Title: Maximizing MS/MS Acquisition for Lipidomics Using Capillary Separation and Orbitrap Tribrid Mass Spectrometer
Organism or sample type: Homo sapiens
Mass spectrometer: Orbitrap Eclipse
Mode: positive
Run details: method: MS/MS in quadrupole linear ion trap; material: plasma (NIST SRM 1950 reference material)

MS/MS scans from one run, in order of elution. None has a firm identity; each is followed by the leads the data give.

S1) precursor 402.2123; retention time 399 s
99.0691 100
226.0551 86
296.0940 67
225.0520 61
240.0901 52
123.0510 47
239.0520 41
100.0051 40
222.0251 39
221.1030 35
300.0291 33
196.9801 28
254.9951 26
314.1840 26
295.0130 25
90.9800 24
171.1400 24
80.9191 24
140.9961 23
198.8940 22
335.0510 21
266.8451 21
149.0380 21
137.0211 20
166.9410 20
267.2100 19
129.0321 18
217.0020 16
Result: Ion formula probably C19H32NO8+. A better scan would help confirm this. Much of the strong signal is not assigned to this ion.

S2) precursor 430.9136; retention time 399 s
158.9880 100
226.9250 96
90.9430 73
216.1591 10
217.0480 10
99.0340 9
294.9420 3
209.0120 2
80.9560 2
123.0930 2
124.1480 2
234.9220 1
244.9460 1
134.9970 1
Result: Probably not a sample metabolite as such: salt cluster ion, C6H6O12Na7+. A better scan would help confirm this.

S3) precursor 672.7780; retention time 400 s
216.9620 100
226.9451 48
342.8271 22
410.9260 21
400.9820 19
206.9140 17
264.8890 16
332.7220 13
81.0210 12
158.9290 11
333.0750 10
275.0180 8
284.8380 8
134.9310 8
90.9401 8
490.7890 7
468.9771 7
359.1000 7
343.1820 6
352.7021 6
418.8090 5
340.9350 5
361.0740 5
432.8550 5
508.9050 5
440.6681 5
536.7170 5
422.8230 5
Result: Likely inorganic or metal-containing ion.

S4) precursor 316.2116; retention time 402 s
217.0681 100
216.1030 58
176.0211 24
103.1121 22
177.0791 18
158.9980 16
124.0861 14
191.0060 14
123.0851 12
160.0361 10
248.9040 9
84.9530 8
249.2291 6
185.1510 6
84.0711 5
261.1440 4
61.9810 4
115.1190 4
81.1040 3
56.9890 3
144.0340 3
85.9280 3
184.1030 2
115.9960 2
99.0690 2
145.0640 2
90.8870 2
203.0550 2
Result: Composition C16H30NO5+; not identified further. A better scan would help confirm this. Much of the strong signal is not assigned to this ion.

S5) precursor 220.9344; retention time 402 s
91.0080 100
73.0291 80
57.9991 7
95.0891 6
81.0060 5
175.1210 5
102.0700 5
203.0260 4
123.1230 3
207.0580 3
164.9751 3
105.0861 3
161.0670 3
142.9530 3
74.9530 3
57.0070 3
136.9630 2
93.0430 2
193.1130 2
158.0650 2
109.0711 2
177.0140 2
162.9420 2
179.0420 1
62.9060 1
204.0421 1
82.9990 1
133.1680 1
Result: Likely siloxane background ion. A better scan would help confirm this.

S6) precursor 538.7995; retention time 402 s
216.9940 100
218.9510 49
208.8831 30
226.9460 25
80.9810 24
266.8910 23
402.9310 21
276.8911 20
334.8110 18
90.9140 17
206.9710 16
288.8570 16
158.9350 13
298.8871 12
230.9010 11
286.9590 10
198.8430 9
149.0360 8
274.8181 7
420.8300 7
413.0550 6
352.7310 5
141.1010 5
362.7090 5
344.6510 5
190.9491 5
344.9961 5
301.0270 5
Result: Likely inorganic or metal-containing ion.

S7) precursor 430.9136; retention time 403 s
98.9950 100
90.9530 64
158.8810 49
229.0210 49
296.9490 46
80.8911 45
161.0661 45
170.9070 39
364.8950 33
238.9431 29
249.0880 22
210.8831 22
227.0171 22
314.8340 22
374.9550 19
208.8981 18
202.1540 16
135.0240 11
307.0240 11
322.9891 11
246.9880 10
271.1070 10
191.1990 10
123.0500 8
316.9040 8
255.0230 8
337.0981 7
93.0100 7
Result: Probably not a sample metabolite as such: salt cluster ion, C6H6O12Na7+. A better scan would help confirm this.

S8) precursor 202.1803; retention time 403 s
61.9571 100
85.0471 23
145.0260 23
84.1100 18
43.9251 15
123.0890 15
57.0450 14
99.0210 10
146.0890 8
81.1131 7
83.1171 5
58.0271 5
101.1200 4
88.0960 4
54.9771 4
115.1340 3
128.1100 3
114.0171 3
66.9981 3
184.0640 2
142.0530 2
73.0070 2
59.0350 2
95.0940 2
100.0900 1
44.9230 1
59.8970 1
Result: Ion formula probably C11H24NO2+.

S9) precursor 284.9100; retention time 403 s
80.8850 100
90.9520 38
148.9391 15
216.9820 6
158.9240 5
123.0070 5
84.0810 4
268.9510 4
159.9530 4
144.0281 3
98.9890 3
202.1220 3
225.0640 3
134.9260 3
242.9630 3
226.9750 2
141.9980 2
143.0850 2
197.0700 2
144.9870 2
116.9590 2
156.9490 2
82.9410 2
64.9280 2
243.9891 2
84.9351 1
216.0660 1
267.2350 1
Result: Likely inorganic or metal-containing ion.

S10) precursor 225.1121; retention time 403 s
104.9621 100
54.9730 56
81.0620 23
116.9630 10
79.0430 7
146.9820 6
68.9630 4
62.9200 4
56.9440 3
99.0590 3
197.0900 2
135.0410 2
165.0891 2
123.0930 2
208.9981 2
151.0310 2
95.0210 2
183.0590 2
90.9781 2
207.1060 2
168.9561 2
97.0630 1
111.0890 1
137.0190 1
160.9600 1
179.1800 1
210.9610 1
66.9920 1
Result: Composition C12H17O4+; not identified further. A better scan would help confirm this. Much of the strong signal is not assigned to this ion.

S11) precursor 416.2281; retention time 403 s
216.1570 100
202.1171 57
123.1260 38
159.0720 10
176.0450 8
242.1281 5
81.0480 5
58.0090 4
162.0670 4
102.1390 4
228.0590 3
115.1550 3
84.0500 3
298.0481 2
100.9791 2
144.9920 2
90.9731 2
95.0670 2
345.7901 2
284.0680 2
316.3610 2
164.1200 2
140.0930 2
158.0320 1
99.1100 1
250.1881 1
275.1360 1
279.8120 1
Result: Composition C20H34NO8+; not identified further. A better scan would help confirm this. Much of the strong signal is not assigned to this ion.

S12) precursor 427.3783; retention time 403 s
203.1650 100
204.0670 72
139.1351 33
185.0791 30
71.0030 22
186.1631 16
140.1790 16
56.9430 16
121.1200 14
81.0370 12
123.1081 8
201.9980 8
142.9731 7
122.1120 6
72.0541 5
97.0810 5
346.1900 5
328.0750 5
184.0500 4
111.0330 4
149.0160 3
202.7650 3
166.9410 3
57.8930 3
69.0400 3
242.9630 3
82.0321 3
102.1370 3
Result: Composition C26H51O4+; not identified further. A better scan would help confirm this. Much of the strong signal is not assigned to this ion.

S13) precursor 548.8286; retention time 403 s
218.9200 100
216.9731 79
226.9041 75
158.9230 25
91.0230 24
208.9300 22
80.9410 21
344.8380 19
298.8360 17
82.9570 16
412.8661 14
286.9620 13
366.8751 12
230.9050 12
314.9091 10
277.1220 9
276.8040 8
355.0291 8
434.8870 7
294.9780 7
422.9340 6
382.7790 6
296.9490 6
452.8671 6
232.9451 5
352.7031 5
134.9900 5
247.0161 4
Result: Likely inorganic or metal-containing ion.

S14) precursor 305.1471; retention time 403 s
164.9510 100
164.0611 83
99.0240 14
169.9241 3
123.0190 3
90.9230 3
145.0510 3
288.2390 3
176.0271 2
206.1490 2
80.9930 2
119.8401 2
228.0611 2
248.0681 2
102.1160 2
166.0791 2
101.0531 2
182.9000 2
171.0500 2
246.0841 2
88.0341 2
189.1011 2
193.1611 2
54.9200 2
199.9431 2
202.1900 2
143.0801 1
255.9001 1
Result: Composition C14H22N2NaO4+; not identified further. A better scan would help confirm this. Much of the strong signal is not assigned to this ion.

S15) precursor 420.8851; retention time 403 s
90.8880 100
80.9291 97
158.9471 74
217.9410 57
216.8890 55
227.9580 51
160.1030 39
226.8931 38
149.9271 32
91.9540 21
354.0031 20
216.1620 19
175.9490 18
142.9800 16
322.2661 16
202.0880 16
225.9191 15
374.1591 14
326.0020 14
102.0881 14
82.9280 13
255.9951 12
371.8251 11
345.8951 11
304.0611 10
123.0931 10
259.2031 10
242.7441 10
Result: Likely inorganic or metal-containing ion.
